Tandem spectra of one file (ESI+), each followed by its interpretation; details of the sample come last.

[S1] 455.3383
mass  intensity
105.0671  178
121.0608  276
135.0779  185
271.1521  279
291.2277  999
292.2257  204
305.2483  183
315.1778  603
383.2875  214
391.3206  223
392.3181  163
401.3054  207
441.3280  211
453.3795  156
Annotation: Best ion formula, uncertain: C26H47O6+. This ion alone may not settle the call. Some main peaks are unassigned, so the spectrum may be mixed. Elutes at 27.1 min.

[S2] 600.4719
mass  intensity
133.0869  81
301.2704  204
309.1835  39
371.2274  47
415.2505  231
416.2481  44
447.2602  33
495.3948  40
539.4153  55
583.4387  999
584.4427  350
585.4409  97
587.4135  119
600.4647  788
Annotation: Ion formula C30H66NO10+; adduct and structure open. Elutes at 27.0 min.

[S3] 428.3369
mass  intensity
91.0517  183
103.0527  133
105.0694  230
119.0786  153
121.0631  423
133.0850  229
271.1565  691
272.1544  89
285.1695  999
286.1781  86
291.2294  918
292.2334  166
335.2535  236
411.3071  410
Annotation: C24H46NO5+; most likely C24H42O5 as [M+NH4]+. No structure assigned. Elutes at 27.2 min.

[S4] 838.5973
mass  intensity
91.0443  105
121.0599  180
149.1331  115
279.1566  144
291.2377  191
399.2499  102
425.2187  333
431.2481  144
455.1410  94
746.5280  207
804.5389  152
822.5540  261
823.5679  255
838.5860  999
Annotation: Small ions: 149.1331 C11H17+. No formula scored well. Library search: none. Elutes at 27.1 min.

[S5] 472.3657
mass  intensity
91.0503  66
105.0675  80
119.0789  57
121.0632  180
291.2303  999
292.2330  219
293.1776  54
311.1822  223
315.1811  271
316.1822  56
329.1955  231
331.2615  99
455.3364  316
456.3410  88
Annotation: C26H50NO6+; most likely C26H46O6 as [M+NH4]+. No structure assigned. Some main peaks are unassigned, so the spectrum may be mixed. Elutes at 27.1 min.

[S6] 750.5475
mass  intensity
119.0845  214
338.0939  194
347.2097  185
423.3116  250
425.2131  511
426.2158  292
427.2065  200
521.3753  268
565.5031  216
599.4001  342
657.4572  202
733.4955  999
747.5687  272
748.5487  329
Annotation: Best ion formula, uncertain: C43H77NO7P+. Elutes at 27.2 min.

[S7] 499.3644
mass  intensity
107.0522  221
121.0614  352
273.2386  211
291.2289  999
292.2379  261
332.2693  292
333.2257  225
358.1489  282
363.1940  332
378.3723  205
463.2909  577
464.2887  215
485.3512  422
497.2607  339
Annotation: Best ion formula, uncertain: C28H51O7+. This ion alone may not settle the call. Some main peaks are unassigned, so the spectrum may be mixed. Elutes at 27.1 min.

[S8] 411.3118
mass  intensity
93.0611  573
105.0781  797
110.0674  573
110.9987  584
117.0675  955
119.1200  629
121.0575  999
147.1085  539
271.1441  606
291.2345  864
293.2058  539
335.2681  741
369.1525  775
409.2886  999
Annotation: Best ion formula, uncertain: C24H43O5+. This ion alone may not settle the call. Elutes at 27.2 min.

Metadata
Source: Streptomyces
Instrument: GCT
Material: bacterial culture isolated from marine sponge
Setting: marine sponge-associated
Title: Streptomyces from around Sabang island
Repository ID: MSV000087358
